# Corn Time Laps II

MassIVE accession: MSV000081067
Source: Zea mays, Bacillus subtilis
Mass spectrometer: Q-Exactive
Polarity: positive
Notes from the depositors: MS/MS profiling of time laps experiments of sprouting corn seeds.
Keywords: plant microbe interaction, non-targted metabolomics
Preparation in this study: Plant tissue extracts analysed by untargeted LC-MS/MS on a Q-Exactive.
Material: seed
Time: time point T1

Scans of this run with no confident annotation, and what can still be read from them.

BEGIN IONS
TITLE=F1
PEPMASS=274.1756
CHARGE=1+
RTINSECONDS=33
86.0964 79 C5H12N+
157.1335 100 C8H17N2O+
185.1284 23 C9H17N2O2+ loss of C3H7NO2
203.1389 3
END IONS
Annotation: Ion C12H24N3O4+, likely [M+H]+ of C12H23N3O4; structure open. Likely class: Polypeptides. Confidence 0.99.
Candidates for C12H23N3O4 [M+H]+, with the chance of each: Ile-Ala-Ala, CCC(C)C(N)C(=O)NC(C)C(=O)NC(C)C(=O)O, p=0.13 | Leu-Ala-Ala, CC(C)CC(N)C(=O)NC(C)C(=O)NC(C)C(=O)O, p=0.07 | Ala-Ile-Ala, CCC(C)C(NC(=O)C(C)N)C(=O)NC(C)C(=O)O, p=0.05 | Ala-Leu-Ala, CC(C)CC(NC(=O)C(C)N)C(=O)NC(C)C(=O)O, p=0.03 | none of these, p=0.72

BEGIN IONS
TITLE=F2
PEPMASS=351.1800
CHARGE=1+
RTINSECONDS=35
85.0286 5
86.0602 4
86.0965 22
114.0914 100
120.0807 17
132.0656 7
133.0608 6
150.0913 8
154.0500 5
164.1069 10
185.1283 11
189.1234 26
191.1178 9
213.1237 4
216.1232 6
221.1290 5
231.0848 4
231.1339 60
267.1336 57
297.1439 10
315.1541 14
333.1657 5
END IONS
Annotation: Low-mass fragments fit 132.0656 C5H10NO3+, 120.0807 C8H10N+, 86.0965 C5H12N+. Formula: undetermined. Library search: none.

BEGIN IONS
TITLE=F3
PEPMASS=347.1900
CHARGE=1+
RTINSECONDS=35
84.0445 10 C4H6NO+
86.0965 100 C5H12N+
87.0552 5 C3H7N2O+
101.0708 6 C4H9N2O+
106.0498 4
129.0656 4 C5H9N2O2+
130.0499 12 C5H8NO3+
143.1181 4
144.0656 27 C6H10NO3+
147.0762 17 C5H11N2O3+
150.0914 9 C9H12NO+
155.1175 4 C8H15N2O+
159.1130 13 C7H15N2O2+
161.0922 33 C6H13N2O3+
170.0276 10
173.1285 13 C8H17N2O2+
182.0810 5 C9H12NO3+
183.1128 7 C9H15N2O2+
189.1236 4 C8H17N2O3+
196.0434 7
196.1437 6 C10H18N3O+
197.1283 5 C10H17N2O2+
198.1128 4 C10H16NO3+
200.1393 22 C9H18N3O2+
201.1233 4
203.1389 7 C9H19N2O3+
215.1387 4
216.1225 8 C10H18NO4+
219.1341 6 C9H19N2O4+
228.1342 5 C10H18N3O3+
230.1023 4 C10H16NO5+
242.0484 9
242.1492 4 C11H20N3O3+
281.1492 20
311.1594 6
329.1727 16
END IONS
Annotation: Ion formula probably C14H27N4O6+. A better scan would help confirm this. Confidence 0.54.
